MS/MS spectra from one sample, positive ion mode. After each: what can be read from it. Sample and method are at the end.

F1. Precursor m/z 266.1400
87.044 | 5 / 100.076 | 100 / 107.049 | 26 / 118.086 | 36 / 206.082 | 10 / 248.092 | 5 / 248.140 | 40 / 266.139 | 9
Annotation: Low-mass fragments fit 118.086 C5H12NO2+, 107.049 C7H7O+, 100.076 C5H10NO+, 87.044 C4H7O2+. No confident formula. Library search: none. RT 171 s.

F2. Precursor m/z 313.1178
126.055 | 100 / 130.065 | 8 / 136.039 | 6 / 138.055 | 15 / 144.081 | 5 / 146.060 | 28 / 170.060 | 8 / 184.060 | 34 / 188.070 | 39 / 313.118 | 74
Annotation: [M+H]+ of C17H16N2O4; best candidate, uncertain: Calipyridone C, Cc1cc(O)cc(=O)n1C(Cc1c[nH]c2ccccc12)C(=O)O. RT 163 s.
Peak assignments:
- 313.118 = C17H17N2O4+ (precursor)
- 188.070 = C11H10NO2+ (C6H7NO2 lost)
- 184.060 = C8H10NO4+ (C9H7N lost)
- 170.060 = C11H8NO+ (C6H9NO3 lost)
- 146.060 = C9H8NO+ (C8H9NO3 lost)
- 144.081 = C10H10N+ (C7H7NO4 lost)
- 138.055 = C7H8NO2+ (C10H9NO2 lost)
- 136.039 = C7H6NO2+ (C10H11NO2 lost)
- 130.065 = C9H8N+ (C8H9NO4 lost)
- 126.055 = C6H8NO2+ (C11H9NO2 lost)
Possible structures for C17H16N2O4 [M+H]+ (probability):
- Calipyridone C, Cc1cc(O)cc(=O)n1C(Cc1c[nH]c2ccccc12)C(=O)O: 53%
- none of these: 47%

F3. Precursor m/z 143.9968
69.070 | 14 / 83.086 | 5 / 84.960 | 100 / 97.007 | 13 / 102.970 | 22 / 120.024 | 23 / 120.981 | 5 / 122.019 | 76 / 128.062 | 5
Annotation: Likely inorganic or metal-containing ion. This scan alone may not settle the call. RT 156 s.

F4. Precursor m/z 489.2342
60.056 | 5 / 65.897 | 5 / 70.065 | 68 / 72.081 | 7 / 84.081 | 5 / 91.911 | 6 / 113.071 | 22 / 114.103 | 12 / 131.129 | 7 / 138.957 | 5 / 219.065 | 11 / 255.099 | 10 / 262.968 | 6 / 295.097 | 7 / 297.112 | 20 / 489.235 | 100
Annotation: C24H33N4O7+; most likely C24H32N4O7 as [M+H]+. No structure assigned. This scan alone may not settle the call. RT 169 s.
Peak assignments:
- 489.235 = C24H33N4O7+ (precursor)
- 297.112 = C18H17O4+ (C6H16N4O3 lost)
- 295.097 = C18H15O4+ (C6H18N4O3 lost)
- 255.099 = C14H13N3O2+•
- 131.129 = C5H15N4+
- 114.103 = C5H12N3+
- 113.071 = C5H9N2O+
- 84.081 = C5H10N+
- 72.081 = C4H10N+
- 70.065 = C4H8N+

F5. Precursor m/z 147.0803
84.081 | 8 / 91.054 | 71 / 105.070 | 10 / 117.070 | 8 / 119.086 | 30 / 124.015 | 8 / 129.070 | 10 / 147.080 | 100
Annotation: Losses from the precursor: H2O to 129.070, CO to 119.086, CH2O to 117.070, C2H2O to 105.070. Low-mass fragments fit 129.070 C10H9+, 119.086 C9H11+, 117.070 C9H9+, 105.070 C8H9+, 91.054 C7H7+, 84.081 C5H10N+. Often a marker: 91.054 (benzyl or tropylium); isomers are possible. No confident formula. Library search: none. RT 165 s.

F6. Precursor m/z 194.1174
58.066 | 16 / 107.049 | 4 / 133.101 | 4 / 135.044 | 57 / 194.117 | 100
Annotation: Tentatively (4-carboxyphenyl)methyl-trimethylazanium, C[N+](C)(C)Cc1ccc(C(=O)O)cc1 or a related isomer (C11H16NO2, [M]+). RT 159 s.
Peak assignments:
- 194.117 = C11H16NO2+ (precursor)
- 135.044 = C8H7O2+ (C3H9N lost)
- 133.101 = C10H13+ (CH3NO2 lost)
- 107.049 = C7H7O+ (C4H9NO lost)
- 58.066 = C3H8N+ (C8H8O2 lost)
Possible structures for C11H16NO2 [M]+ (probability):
- (4-carboxyphenyl)methyl-trimethylazanium, C[N+](C)(C)Cc1ccc(C(=O)O)cc1: 35%
- (3-carboxyphenyl)methyl-trimethylazanium, C[N+](C)(C)Cc1cccc(C(=O)O)c1: 6%
- none of these: 59%

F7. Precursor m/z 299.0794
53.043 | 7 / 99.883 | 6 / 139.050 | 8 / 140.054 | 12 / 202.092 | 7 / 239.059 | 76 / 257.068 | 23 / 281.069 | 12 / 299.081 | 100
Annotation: Likely metal adduct ion. RT 166 s.

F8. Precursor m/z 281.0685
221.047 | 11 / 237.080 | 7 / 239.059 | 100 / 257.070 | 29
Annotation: Losses from the precursor: C2H2O to 239.059, C2H4O2 to 221.047. Tentative formulas, best first: C9H20ClNaO4P+ (82% of fragment height); C10H17O7S+ (64% of fragment height). If right, neutral C9H20ClO4P, [M+Na]+. If C9H20ClNaO4P+: fragment formulas: 257.070 C9H19ClO4P+, 239.059 C9H17ClO3P+. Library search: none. RT 166 s.

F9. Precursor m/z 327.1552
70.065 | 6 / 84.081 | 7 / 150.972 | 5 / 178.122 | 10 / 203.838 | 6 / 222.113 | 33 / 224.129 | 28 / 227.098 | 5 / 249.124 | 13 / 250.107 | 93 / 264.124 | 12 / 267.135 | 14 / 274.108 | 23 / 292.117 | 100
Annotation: Best ion formula, uncertain: C15H23N2O6+. RT 169 s.
Peak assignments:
- 292.117 = C15H18NO5+ (H2O + NH3 lost)
- 274.108 = C15H16NO4+ (2 H2O + NH3 lost)
- 267.135 = C13H19N2O4+ (C2H4O2 lost)
- 250.107 = C13H16NO4+ (C2H7NO2 lost)
- 224.129 = C12H18NO3+ (C3H5NO3 lost)
- 222.113 = C12H16NO3+ (C3H7NO3 lost)
- 178.122 = C11H16NO+ (C4H7NO5 lost)
- 84.081 = C5H10N+
- 70.065 = C4H8N+

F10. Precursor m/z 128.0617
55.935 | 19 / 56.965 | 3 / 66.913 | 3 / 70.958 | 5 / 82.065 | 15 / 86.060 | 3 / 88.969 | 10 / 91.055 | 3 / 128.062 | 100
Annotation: Likely inorganic or metal-containing ion. This scan alone may not settle the call. RT 165 s.

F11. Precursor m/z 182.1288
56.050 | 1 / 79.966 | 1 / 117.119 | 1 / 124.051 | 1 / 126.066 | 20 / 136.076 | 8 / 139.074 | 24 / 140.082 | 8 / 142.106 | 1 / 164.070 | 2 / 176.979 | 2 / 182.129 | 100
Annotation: C9H16N3O+; most likely C9H15N3O as [M+H]+. No structure assigned. RT 155 s.
Peak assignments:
- 182.129 = C9H16N3O+ (precursor)
- 140.082 = C6H10N3O+ (C3H6 lost)
- 139.074 = C6H9N3O+•
- 136.076 = C8H10NO+ (CH6N2 lost)
- 126.066 = C5H8N3O+ (C4H8 lost)
- 124.051 = C5H6N3O+ (C4H10 lost)
- 56.050 = C3H6N+ (C6H10N2O lost)

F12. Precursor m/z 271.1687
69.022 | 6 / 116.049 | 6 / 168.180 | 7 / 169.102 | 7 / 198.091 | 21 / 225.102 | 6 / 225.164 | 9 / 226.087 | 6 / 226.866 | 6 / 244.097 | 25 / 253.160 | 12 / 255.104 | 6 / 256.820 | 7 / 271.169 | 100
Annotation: Best ion formula, uncertain: C18H23O2+. RT 158 s.

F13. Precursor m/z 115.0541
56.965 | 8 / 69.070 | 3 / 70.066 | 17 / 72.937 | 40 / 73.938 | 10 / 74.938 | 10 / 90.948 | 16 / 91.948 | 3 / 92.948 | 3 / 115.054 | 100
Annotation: No confident formula. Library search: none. RT 165 s.

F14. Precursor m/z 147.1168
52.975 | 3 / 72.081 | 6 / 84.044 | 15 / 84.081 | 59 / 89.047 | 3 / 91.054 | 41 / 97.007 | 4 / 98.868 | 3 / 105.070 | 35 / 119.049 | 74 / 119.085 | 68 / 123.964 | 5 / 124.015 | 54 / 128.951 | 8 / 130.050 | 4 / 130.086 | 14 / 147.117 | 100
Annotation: Losses from the precursor: C2H4 to 119.085, C3H6 to 105.070, C4H8 to 91.054. Low-mass fragments fit 119.085 C9H11+, 105.070 C8H9+, 91.054 C7H7+. Often a marker: 91.054 (benzyl or tropylium); isomers are possible. No confident formula. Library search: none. RT 158 s.

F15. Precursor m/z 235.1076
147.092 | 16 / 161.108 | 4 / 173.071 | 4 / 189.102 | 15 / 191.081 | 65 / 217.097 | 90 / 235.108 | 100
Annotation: [M+H]+ of C12H14N2O3; best candidate, uncertain: 4-(2-hydroxyethyl)-6,7-dimethyl-1H-quinoxaline-2,3-dione, Cc1cc2[nH]c(=O)c(=O)n(CCO)c2cc1C. RT 174 s.
Peak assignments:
- 235.108 = C12H15N2O3+ (precursor)
- 217.097 = C12H13N2O2+ (H2O lost)
- 191.081 = C10H11N2O2+ (C2H4O lost)
- 189.102 = C11H13N2O+ (CH2O2 lost)
- 173.071 = C10H9N2O+ (C2H6O2 lost)
- 161.108 = C10H13N2+ (C2H2O3 lost)
- 147.092 = C9H11N2+ (C3H4O3 lost)
Possible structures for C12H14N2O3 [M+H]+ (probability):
- 4-(2-hydroxyethyl)-6,7-dimethyl-1H-quinoxaline-2,3-dione, Cc1cc2[nH]c(=O)c(=O)n(CCO)c2cc1C: 56%
- none of these: 44%

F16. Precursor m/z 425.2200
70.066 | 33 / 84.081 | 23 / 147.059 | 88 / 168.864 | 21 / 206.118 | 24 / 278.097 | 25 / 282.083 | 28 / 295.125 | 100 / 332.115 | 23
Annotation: Low-mass fragments fit 84.081 C5H10N+, 70.066 C4H8N+. Often a marker: 84.081 (lysine or pipecolate immonium), 70.066 (proline immonium); isomers are possible. No confident formula. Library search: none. RT 168 s.

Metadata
Organism or sample type: Mus musculus
Mass spectrometer: Q Exactive
Preparation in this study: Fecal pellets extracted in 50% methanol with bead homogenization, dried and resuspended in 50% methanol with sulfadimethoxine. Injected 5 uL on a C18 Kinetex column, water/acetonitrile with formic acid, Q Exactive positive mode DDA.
Social defeat: SD
Latitude and longitude as deposited: 40.10 N, 107.25 W
Strain: C57BL/6N
Setting: chronic disruption of rhythms
Time: day -1
Material: feces
Method: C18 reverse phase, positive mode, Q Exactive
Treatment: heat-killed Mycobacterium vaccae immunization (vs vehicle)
Data set: ONR Primary - Stool
Keywords: GNPS, stool, sleep, metabolomics
